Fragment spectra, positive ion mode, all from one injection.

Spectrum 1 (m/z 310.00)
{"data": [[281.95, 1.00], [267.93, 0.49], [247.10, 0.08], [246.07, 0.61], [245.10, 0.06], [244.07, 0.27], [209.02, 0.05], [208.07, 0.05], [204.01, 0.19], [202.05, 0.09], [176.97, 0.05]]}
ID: Likely inorganic or metal-containing ion. A better scan would help confirm this. Elutes at 122 s. CE 35.

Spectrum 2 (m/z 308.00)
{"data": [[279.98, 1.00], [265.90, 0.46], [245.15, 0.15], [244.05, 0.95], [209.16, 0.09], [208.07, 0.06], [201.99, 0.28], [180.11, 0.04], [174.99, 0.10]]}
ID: Likely inorganic or metal-containing ion. Elutes at 123 s. CE 35.

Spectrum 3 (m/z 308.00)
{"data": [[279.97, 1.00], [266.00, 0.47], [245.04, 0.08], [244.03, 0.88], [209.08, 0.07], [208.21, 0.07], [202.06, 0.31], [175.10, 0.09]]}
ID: Likely inorganic or metal-containing ion. A better scan would help confirm this. Elutes at 122 s. CE 35.

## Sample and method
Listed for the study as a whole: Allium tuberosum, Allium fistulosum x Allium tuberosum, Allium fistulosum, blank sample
Instrument: LTQ-FT (Thermo Fisher Scientific)
Sample metadata: organism: Allium fistulosum; tissue: leaf; cultivar: Nissatonegi
Study: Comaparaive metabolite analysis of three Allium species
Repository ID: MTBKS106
